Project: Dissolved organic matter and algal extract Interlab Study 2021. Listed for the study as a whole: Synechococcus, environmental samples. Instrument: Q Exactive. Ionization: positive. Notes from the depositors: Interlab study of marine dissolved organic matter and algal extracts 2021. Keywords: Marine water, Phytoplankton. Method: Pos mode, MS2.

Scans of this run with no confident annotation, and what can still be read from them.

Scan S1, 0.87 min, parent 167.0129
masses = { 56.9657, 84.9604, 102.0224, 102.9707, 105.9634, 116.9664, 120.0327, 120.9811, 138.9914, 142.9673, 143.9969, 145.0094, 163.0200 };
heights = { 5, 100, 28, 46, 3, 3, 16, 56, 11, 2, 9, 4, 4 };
Likely inorganic or metal-containing ion. Estimated probability 0.80.

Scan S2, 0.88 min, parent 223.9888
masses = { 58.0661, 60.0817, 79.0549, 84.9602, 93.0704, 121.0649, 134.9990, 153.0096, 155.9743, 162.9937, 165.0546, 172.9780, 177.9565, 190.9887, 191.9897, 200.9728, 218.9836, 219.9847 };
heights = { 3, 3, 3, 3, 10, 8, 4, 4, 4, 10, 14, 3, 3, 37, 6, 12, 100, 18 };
Likely metal adduct ion. Estimated probability 0.58.

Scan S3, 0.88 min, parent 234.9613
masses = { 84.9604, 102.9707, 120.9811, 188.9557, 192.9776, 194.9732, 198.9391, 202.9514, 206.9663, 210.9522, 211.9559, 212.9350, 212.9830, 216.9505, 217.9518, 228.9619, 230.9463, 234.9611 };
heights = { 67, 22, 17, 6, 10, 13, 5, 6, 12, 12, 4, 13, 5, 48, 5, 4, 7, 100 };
Likely inorganic or metal-containing ion. Estimated probability 0.80.

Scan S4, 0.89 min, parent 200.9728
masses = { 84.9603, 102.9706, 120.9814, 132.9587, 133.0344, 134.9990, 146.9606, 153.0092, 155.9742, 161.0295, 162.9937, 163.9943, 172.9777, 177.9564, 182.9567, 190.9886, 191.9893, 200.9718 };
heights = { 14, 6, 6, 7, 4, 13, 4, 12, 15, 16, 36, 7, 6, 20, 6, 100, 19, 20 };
Ion formula probably C9H3ClNaO2+. Some main peaks are unassigned, so the spectrum may be mixed.

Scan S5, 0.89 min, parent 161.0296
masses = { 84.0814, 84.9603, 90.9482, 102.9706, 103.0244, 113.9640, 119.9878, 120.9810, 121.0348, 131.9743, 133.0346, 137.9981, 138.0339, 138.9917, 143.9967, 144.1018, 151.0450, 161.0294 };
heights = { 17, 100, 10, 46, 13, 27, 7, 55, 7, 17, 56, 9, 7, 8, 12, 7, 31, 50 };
Losses from the precursor: CO to 133.0346.

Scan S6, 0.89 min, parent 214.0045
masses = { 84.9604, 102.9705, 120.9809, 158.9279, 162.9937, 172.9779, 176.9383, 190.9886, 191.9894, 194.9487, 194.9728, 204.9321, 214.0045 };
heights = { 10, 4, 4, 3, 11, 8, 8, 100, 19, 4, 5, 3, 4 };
Likely inorganic or metal-containing ion. Estimated probability 0.80.

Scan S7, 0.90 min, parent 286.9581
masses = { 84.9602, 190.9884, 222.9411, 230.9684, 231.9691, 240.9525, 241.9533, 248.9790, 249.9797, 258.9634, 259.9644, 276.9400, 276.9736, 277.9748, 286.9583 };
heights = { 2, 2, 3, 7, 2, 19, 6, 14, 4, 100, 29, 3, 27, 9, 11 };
Likely inorganic or metal-containing ion. Estimated probability 0.80.

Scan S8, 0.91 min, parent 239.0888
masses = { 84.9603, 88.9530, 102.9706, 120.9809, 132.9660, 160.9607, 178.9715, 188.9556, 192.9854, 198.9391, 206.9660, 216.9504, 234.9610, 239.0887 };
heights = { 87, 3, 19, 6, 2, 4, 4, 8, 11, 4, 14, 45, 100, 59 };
Likely inorganic or metal-containing ion. Estimated probability 0.80.
